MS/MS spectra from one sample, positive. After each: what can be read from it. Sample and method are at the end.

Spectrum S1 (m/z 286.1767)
{"peakList": [[70.065, 119, "C4H8N+"], [72.081, 91, "C4H10N+"], [86.097, 233, "C5H12N+"], [116.071, 999, "C5H10NO2+"], [117.074, 55], [128.107, 48, "C7H14NO+"], [129.103, 372, "C6H13N2O+"], [132.102, 75, "C6H14NO2+"], [143.118, 435, "C7H15N2O+"], [144.122, 28], [157.097, 98, "C7H13N2O2+"], [171.113, 64, "C8H15N2O2+"]]}
Tentatively Gly-Ile-Pro, CCC(C)C(NC(=O)CN)C(=O)N1CCCC1C(=O)O or a related isomer (C13H23N3O4, [M+H]+). Confidence 0.51. It comes off at 2.0 min.
Structure candidates for C13H23N3O4 [M+H]+, most likely first: 0.51 Gly-Ile-Pro, CCC(C)C(NC(=O)CN)C(=O)N1CCCC1C(=O)O; 0.07 Gly-Leu-Pro, CC(C)CC(NC(=O)CN)C(=O)N1CCCC1C(=O)O; 0.42 not listed

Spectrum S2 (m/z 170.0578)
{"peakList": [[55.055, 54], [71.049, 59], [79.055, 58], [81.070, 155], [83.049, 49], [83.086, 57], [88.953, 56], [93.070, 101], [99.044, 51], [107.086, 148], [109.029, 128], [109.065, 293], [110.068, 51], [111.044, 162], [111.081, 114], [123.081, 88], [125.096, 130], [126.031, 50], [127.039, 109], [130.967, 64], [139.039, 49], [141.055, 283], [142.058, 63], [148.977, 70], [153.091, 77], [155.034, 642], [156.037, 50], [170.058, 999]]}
By mass alone: 155.034 C7H7O4+, 141.055 C7H9O3+, 139.039 C7H7O3+, 127.039 C6H7O3+, 111.044 C6H7O2+, 109.065 C7H9O+, 109.029 C6H5O2+, 99.044 C5H7O2+, 93.070 C7H9+, 79.055 C6H7+, 71.049 C4H7O+, 55.055 C4H7+. Candidate ion formulas, none certain: C4H13NO4P+ 0.33. It comes off at 2.1 min.

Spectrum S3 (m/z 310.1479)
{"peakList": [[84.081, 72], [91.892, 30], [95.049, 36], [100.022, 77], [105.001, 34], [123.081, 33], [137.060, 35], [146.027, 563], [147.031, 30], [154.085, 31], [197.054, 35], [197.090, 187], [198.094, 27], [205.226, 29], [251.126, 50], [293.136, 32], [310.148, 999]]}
By mass alone: 137.060 C8H9O2+, 123.081 C8H11O+, 95.049 C6H7O+, 84.081 C5H10N+. It comes off at 2.1 min.

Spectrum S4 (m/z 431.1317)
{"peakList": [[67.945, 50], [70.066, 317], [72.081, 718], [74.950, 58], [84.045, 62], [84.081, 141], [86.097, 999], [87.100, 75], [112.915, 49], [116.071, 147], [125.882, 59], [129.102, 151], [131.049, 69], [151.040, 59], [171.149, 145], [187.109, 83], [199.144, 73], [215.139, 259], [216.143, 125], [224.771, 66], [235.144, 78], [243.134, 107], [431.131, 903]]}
By mass alone: 171.149 C9H19N2O+, 131.049 C9H7O+, 129.102 C6H13N2O+, 116.071 C5H10NO2+, 86.097 C5H12N+, 84.081 C5H10N+, 84.045 C4H6NO+, 72.081 C4H10N+, 70.066 C4H8N+. Often a marker: 86.097 (leucine or isoleucine immonium), 70.066 (proline immonium); isomers are possible. Candidate ion formulas, none certain: C18H19N6O7+ 0.14; C18H27N2O6S2+ 0.10. It comes off at 2.1 min.

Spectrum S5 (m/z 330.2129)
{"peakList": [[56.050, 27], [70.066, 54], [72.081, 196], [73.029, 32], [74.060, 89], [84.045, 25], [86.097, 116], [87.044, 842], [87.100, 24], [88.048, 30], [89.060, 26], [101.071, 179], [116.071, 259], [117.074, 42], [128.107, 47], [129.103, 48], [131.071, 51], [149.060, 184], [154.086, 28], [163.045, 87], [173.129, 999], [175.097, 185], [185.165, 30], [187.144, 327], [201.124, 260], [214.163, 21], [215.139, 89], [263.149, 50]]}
By mass alone: 173.129 C8H17N2O2+, 116.071 C5H10NO2+, 101.071 C4H9N2O+, 87.044 C4H7O2+, 86.097 C5H12N+, 74.060 C3H8NO+, 72.081 C4H10N+, 70.066 C4H8N+. It comes off at 2.1 min.

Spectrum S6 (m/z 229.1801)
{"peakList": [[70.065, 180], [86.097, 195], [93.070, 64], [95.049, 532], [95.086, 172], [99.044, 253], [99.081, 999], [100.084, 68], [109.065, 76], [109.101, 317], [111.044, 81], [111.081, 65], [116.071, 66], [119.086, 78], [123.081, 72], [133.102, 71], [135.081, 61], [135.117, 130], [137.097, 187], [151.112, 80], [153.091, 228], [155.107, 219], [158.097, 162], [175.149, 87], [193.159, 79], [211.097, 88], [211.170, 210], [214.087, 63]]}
Mass differences fit H2O to 211.170. By mass alone: 155.107 C9H15O2+, 111.081 C7H11O+, 109.101 C8H13+, 99.081 C6H11O+, 99.044 C5H7O2+, 95.086 C7H11+. It comes off at 2.1 min.

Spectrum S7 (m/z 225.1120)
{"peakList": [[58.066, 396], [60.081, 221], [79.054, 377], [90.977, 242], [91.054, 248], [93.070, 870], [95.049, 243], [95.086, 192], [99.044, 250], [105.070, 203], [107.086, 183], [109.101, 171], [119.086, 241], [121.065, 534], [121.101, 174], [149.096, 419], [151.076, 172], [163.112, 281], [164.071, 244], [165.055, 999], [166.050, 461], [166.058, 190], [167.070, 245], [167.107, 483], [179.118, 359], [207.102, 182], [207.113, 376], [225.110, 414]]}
Mass differences fit H2O to 207.102, C5H8O4 to 93.070, C6H10O4 to 79.054. By mass alone: 163.112 C11H15O+, 149.096 C10H13O+, 121.101 C9H13+, 121.065 C8H9O+, 119.086 C9H11+, 109.101 C8H13+, 107.086 C8H11+, 105.070 C8H9+, 99.044 C5H7O2+, 95.086 C7H11+, 95.049 C6H7O+, 93.070 C7H9+, 91.054 C7H7+, 79.054 C6H7+, 60.081 C3H10N+, 58.066 C3H8N+. Often a marker: 91.054 (benzyl or tropylium); isomers are possible. It comes off at 2.2 min.

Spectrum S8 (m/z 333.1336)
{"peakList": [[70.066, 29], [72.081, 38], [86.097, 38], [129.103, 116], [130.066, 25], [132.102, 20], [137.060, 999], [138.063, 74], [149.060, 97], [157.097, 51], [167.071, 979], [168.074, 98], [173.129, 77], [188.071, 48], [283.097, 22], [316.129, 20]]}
The ion at 167.071 would be the monomer if this is a proton-bound dimer. By mass alone: 173.129 C8H17N2O2+, 157.097 C7H13N2O2+, 137.060 C8H9O2+, 129.103 C6H13N2O+. Candidate ion formulas, none certain: C10H27N2O6P2+ 0.11. It comes off at 2.2 min.

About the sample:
Organism or sample type: Homo sapiens
Instrument: Q Exactive
Study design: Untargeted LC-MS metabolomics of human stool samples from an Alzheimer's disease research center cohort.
Material: stool
Data set: U19 Stanford ADRC Samples
Repository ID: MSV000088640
